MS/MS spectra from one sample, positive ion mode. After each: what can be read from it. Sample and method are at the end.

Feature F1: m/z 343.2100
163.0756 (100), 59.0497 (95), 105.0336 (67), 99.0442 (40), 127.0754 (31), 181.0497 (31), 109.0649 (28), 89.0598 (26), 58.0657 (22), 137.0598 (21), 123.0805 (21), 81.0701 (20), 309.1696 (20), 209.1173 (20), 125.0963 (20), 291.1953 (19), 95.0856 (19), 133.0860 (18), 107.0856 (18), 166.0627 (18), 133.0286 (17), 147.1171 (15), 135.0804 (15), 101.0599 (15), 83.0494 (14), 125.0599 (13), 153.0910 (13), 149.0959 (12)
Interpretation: Tentative composition C18H31O6+. (p = 0.78). It comes off at 156 s.
Fragment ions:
  309.1696 C17H25O5+ (loss of CH6O)
  209.1173 C12H17O3+
  181.0497 C9H9O4+
  166.0627 C9H10O3+•
  163.0756 C10H11O2+
  153.0910 C9H13O2+
  149.0959 C10H13O+
  147.1171 C11H15+
  137.0598 C8H9O2+
  135.0804 C9H11O+
  133.0860 C6H13O3+
  133.0286 C8H5O2+
  127.0754 C7H11O2+
  125.0963 C8H13O+
  125.0599 C7H9O2+
  123.0805 C8H11O+
  109.0649 C7H9O+
  107.0856 C8H11+
  105.0336 C7H5O+
  101.0599 C5H9O2+
  99.0442 C5H7O2+
  95.0856 C7H11+
  89.0598 C4H9O2+
  83.0494 C5H7O+
  81.0701 C6H9+
  59.0497 C3H7O+

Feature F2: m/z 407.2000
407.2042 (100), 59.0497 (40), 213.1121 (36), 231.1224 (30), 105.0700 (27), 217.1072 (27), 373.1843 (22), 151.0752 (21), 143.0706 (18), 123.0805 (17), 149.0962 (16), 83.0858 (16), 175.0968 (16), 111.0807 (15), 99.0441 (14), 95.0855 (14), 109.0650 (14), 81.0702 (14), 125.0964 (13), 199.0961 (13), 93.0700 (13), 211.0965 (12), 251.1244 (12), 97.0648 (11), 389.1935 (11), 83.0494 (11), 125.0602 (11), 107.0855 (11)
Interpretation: Small ions: 107.0855 C8H11+, 105.0700 C8H9+, 95.0855 C7H11+, 93.0700 C7H9+, 83.0858 C6H11+, 81.0702 C6H9+, 59.0497 C3H7O+. Formula: undetermined. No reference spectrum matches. It comes off at 157 s.

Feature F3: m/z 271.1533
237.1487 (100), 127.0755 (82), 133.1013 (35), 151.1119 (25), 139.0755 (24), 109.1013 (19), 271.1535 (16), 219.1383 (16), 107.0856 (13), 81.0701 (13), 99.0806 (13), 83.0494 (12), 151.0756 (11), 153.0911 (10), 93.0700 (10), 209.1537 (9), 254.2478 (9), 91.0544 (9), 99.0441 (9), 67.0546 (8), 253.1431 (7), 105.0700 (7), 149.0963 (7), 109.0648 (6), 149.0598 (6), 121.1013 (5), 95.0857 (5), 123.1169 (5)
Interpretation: Tentative composition C14H23O5+. This scan alone may not settle the call. (p = 0.68). It comes off at 157 s.
Fragment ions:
  271.1535 C14H23O5+ precursor
  253.1431 C14H21O4+ (loss of H2O)
  209.1537 C13H21O2+ (loss of CH2O3)
  153.0911 C9H13O2+
  151.1119 C10H15O+
  151.0756 C9H11O2+
  149.0963 C10H13O+
  149.0598 C9H9O2+
  139.0755 C8H11O2+
  133.1013 C10H13+
  127.0755 C7H11O2+
  123.1169 C9H15+
  121.1013 C9H13+
  109.1013 C8H13+
  109.0648 C7H9O+
  107.0856 C8H11+
  105.0700 C8H9+
  99.0806 C6H11O+
  99.0441 C5H7O2+
  95.0857 C7H11+
  93.0700 C7H9+
  91.0544 C7H7+
  83.0494 C5H7O+
  81.0701 C6H9+
  67.0546 C5H7+

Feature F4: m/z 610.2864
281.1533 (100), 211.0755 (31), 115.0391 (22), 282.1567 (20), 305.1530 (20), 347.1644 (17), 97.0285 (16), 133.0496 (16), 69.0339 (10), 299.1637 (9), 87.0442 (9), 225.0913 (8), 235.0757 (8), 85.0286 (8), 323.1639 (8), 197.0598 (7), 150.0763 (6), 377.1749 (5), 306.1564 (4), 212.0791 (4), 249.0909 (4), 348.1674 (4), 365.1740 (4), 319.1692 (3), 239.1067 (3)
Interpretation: Tentatively Aceroside III, OCC1(O)COC(OCC2OC(OC3CCCCc4ccc(O)c(c4)Oc4ccc(cc4)CC3)C(O)C(O)C2O)C1O or a related isomer (C30H40O12, [M+NH4]+). (p = 0.52). It comes off at 157 s.
Candidates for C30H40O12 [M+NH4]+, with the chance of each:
  Aceroside III, OCC1(O)COC(OCC2OC(OC3CCCCc4ccc(O)c(c4)Oc4ccc(cc4)CC3)C(O)C(O)C2O)C1O, p=34%
  OCC1(O)COC(OCC2OC(OC3CCCCc4ccc(O)c(c4)Oc4cccc(c4)CC3)C(O)C(O)C2O)C1O, p=13%
  not listed, p=53%
Fragment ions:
  323.1639 C21H23O3+
  305.1530 C21H21O2+
  299.1637 C19H23O3+
  281.1533 C19H21O2+
  235.0757 C16H11O2+
  225.0913 C15H13O2+
  211.0755 C14H11O2+
  197.0598 C13H9O2+
  150.0763 C5H12NO4+
  133.0496 C5H9O4+
  115.0391 C5H7O3+
  97.0285 C5H5O2+
  87.0442 C4H7O2+
  85.0286 C4H5O2+
  69.0339 C4H5O+

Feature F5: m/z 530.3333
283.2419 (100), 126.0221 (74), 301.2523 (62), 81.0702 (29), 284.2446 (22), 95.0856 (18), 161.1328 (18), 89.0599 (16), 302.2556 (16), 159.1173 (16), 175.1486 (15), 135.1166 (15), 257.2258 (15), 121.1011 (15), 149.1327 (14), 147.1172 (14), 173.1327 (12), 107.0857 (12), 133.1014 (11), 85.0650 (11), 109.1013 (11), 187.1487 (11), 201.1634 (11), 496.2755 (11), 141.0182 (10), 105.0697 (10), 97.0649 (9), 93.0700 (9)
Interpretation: Ion C27H48NO9+, likely [M+NH4]+ of C27H44O9; structure open. (p = 0.83). It comes off at 157 s.
Fragment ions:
  301.2523 C21H33O+
  283.2419 C21H31+
  257.2258 C19H29+
  201.1634 C15H21+
  187.1487 C14H19+
  175.1486 C13H19+
  173.1327 C13H17+
  161.1328 C12H17+
  159.1173 C12H15+
  149.1327 C11H17+
  147.1172 C11H15+
  141.0182 C6H5O4+
  135.1166 C10H15+
  133.1014 C10H13+
  121.1011 C9H13+
  109.1013 C8H13+
  107.0857 C8H11+
  105.0697 C8H9+
  97.0649 C6H9O+
  95.0856 C7H11+
  93.0700 C7H9+
  89.0599 C4H9O2+
  85.0650 C5H9O+
  81.0702 C6H9+

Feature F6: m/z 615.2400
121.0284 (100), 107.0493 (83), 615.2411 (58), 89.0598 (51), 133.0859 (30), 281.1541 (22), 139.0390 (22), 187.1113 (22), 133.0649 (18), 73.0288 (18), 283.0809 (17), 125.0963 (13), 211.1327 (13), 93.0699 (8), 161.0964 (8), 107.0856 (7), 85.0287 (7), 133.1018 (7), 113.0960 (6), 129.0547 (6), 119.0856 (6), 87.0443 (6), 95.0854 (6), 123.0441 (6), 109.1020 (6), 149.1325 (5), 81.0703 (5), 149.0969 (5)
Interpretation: Ion C30H40NaO12+, likely [M+Na]+ of C30H40O12; structure open. (p = 0.89). It comes off at 158 s.
Fragment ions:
  615.2411 C30H40NaO12+ precursor
  281.1541 C19H21O2+
  211.1327 C12H19O3+
  187.1113 C13H15O+
  161.0964 C11H13O+
  149.1325 C11H17+
  149.0969 C10H13O+
  139.0390 C7H7O3+
  133.1018 C10H13+
  133.0859 C6H13O3+
  133.0649 C9H9O+
  129.0547 C6H9O3+
  125.0963 C8H13O+
  123.0441 C7H7O2+
  121.0284 C7H5O2+
  119.0856 C9H11+
  113.0960 C7H13O+
  109.1020 C8H13+
  107.0856 C8H11+
  107.0493 C7H7O+
  95.0854 C7H11+
  93.0699 C7H9+
  89.0598 C4H9O2+
  87.0443 C4H7O2+
  85.0287 C4H5O2+
  81.0703 C6H9+
  73.0288 C3H5O2+

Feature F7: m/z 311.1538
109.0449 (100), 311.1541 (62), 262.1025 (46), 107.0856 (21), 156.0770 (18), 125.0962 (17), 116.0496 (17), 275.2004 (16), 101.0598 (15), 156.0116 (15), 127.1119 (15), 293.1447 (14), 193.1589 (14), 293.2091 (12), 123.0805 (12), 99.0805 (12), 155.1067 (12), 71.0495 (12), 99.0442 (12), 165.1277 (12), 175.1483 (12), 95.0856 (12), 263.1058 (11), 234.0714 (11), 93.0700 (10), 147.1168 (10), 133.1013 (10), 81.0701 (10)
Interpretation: [M+H]+ of C19H19FN2O; best candidate, uncertain: N-desmethyl-citalopram, CNCCCC1(c2ccc(F)cc2)OCc2cc(C#N)ccc21. Class: Benzene and substituted derivatives. (p = 0.59). It comes off at 158 s.
Candidates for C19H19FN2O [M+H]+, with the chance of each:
  N-desmethyl-citalopram, CNCCCC1(c2ccc(F)cc2)OCc2cc(C#N)ccc21, p=59%
  [C-]#[N+]c1ccc2c(c1)COC2(CCCNC)c1ccc(F)cc1, p=27%
  not listed, p=14%
Fragment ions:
  311.1541 C19H20FN2O+ precursor
  293.1447 C19H18FN2+ (loss of H2O)
  262.1025 C18H13FN+ (loss of CH7NO)
  234.0714 C16H9FN+ (loss of C3H11NO)
  165.1277 C11H17O+
  147.1168 C11H15+
  127.1119 C8H15O+
  125.0962 C8H13O+
  123.0805 C8H11O+
  109.0449 C7H6F+
  99.0805 C6H11O+
  95.0856 C7H11+
  81.0701 C6H9+
  71.0495 C4H7O+

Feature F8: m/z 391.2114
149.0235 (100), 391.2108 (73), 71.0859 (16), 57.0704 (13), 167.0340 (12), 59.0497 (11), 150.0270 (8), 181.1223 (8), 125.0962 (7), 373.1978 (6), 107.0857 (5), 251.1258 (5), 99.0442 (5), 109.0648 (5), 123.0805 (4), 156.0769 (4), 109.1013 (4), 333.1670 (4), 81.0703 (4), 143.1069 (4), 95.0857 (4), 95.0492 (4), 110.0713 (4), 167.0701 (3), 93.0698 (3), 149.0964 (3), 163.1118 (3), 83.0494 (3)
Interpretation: Tentative composition C20H32NaO6+. (p = 0.67). It comes off at 159 s.
Fragment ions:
  391.2108 C20H32NaO6+ precursor
  373.1978 C20H30NaO5+ (loss of H2O)
  251.1258 C12H20NaO4+
  181.1223 C11H17O2+
  167.0340 C8H7O4+
  149.0235 C8H5O3+
  125.0962 C8H13O+
  123.0805 C8H11O+
  109.0648 C7H9O+
  107.0857 C8H11+
  99.0442 C5H7O2+
  71.0859 C5H11+
  59.0497 C3H7O+
  57.0704 C4H9+

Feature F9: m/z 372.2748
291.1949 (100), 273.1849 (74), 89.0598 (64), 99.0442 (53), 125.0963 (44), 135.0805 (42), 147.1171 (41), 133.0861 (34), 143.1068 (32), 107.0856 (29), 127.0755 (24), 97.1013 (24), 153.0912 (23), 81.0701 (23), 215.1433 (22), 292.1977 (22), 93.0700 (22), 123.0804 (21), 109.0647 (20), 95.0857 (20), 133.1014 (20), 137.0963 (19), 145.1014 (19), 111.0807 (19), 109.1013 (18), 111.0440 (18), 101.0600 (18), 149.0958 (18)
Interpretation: Tentative composition C20H38NO5+. (p = 0.56). It comes off at 159 s.
Fragment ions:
  291.1949 C18H27O3+ (loss of C2H11NO2)
  273.1849 C18H25O2+ (loss of C2H13NO3)
  153.0912 C9H13O2+
  149.0958 C10H13O+
  147.1171 C11H15+
  145.1014 C11H13+
  143.1068 C8H15O2+
  137.0963 C9H13O+
  135.0805 C9H11O+
  133.1014 C10H13+
  127.0755 C7H11O2+
  125.0963 C8H13O+
  123.0804 C8H11O+
  111.0807 C7H11O+
  111.0440 C6H7O2+
  109.1013 C8H13+
  109.0647 C7H9O+
  107.0856 C8H11+
  101.0600 C5H9O2+
  99.0442 C5H7O2+
  97.1013 C7H13+
  95.0857 C7H11+
  93.0700 C7H9+
  81.0701 C6H9+

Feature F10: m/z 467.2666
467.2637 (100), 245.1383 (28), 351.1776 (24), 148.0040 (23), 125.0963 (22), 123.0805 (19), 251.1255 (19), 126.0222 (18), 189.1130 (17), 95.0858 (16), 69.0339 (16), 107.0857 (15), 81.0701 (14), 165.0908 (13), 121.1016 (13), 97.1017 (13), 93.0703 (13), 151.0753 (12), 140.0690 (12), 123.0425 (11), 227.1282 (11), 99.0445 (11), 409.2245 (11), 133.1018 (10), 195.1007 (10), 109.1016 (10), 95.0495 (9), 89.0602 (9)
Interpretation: Small ions: 133.1018 C10H13+, 121.1016 C9H13+, 109.1016 C8H13+, 107.0857 C8H11+, 97.1017 C7H13+, 95.0858 C7H11+, 93.0703 C7H9+, 89.0602 C4H9O2+, 81.0701 C6H9+. Often a marker: 89.0602 (polyethylene glycol unit); isomers are possible. Formula: undetermined. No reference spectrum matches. It comes off at 160 s.

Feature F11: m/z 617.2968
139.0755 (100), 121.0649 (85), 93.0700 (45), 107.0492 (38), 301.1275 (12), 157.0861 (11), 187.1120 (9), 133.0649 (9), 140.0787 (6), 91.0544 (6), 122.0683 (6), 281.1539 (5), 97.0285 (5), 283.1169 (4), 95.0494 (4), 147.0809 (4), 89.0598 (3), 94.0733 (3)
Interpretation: Tentative composition C33H45O11+. (p = 0.79). It comes off at 160 s.
Fragment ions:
  301.1275 C14H21O7+
  281.1539 C19H21O2+
  187.1120 C13H15O+
  157.0861 C8H13O3+
  139.0755 C8H11O2+
  133.0649 C9H9O+
  121.0649 C8H9O+
  107.0492 C7H7O+
  97.0285 C5H5O2+
  93.0700 C7H9+
  91.0544 C7H7+

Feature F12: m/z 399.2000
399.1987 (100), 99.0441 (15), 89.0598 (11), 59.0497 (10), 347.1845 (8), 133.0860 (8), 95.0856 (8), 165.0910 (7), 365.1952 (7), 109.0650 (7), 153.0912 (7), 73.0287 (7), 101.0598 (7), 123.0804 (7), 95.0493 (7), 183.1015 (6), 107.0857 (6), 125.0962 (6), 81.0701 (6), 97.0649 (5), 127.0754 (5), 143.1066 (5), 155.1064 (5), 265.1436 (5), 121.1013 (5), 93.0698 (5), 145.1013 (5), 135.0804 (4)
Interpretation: Tentative composition C18H32NaO8+. It comes off at 160 s.
Fragment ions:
  399.1987 C18H32NaO8+ precursor
  265.1436 C15H21O4+
  183.1015 C10H15O3+
  165.0910 C10H13O2+
  155.1064 C9H15O2+
  153.0912 C9H13O2+
  145.1013 C11H13+
  143.1066 C8H15O2+
  135.0804 C9H11O+
  133.0860 C6H13O3+
  127.0754 C7H11O2+
  125.0962 C8H13O+
  123.0804 C8H11O+
  121.1013 C9H13+
  109.0650 C7H9O+
  107.0857 C8H11+
  101.0598 C5H9O2+
  99.0441 C5H7O2+
  97.0649 C6H9O+
  95.0856 C7H11+
  95.0493 C6H7O+
  93.0698 C7H9+
  89.0598 C4H9O2+
  81.0701 C6H9+
  73.0287 C3H5O2+
  59.0497 C3H7O+

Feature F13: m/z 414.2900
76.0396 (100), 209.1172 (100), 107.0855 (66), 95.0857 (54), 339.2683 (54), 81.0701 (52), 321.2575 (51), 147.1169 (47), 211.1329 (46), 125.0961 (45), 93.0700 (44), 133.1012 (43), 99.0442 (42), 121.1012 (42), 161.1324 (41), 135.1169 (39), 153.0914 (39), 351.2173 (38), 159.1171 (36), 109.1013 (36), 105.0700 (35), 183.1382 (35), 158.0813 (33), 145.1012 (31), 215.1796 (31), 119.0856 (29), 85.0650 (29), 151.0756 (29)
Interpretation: Small ions: 161.1324 C12H17+, 159.1171 C12H15+, 147.1169 C11H15+, 145.1012 C11H13+, 135.1169 C10H15+, 133.1012 C10H13+, 121.1012 C9H13+, 119.0856 C9H11+, 109.1013 C8H13+, 107.0855 C8H11+, 105.0700 C8H9+, 95.0857 C7H11+, 93.0700 C7H9+, 81.0701 C6H9+, 76.0396 C2H6NO2+. Formula: undetermined. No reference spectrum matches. It comes off at 161 s.

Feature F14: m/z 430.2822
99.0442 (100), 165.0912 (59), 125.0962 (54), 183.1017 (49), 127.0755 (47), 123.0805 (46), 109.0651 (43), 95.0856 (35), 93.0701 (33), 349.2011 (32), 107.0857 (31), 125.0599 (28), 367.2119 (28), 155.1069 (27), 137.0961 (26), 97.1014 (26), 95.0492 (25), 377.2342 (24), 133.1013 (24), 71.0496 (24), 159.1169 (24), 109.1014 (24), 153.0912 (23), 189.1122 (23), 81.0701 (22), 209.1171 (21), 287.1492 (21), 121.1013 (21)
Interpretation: Ion C22H40NO7+, likely [M+NH4]+ of C22H36O7; structure open. This scan alone may not settle the call. (p = 0.78). It comes off at 161 s.
Fragment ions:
  377.2342 C22H33O5+ (loss of 2 H2O + NH3)
  367.2119 C20H31O6+ (loss of C2H9NO)
  349.2011 C20H29O5+ (loss of C2H11NO2)
  287.1492 C14H23O6+
  209.1171 C12H17O3+
  189.1122 C9H17O4+
  183.1017 C10H15O3+
  165.0912 C10H13O2+
  159.1169 C12H15+
  155.1069 C9H15O2+
  153.0912 C9H13O2+
  137.0961 C9H13O+
  133.1013 C10H13+
  127.0755 C7H11O2+
  125.0962 C8H13O+
  125.0599 C7H9O2+
  123.0805 C8H11O+
  121.1013 C9H13+
  109.1014 C8H13+
  109.0651 C7H9O+
  107.0857 C8H11+
  99.0442 C5H7O2+
  97.1014 C7H13+
  95.0856 C7H11+
  95.0492 C6H7O+
  93.0701 C7H9+
  81.0701 C6H9+
  71.0496 C4H7O+

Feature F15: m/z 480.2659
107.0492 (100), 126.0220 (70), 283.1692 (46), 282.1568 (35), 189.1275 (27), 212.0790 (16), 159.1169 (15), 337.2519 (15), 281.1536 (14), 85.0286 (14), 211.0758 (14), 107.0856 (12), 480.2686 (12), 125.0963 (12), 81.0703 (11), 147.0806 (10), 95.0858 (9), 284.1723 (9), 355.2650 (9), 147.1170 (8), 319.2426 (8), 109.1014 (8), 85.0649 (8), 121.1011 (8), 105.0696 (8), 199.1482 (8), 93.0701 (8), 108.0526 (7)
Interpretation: Small ions: 159.1169 C12H15+, 147.1170 C11H15+, 121.1011 C9H13+, 109.1014 C8H13+, 107.0856 C8H11+, 105.0696 C8H9+, 95.0858 C7H11+, 93.0701 C7H9+, 85.0286 C4H5O2+, 81.0703 C6H9+. Formula: undetermined. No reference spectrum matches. It comes off at 161 s.

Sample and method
Organism: Homo sapiens
Instrument: Q Exactive
Run details: extract: ethanol-water (9:1); time: day 0; method: C18 reverse phase, positive ESI, Q Exactive; material: feces
Tags: SEED, untargeted metabolomics, fecal
Accession: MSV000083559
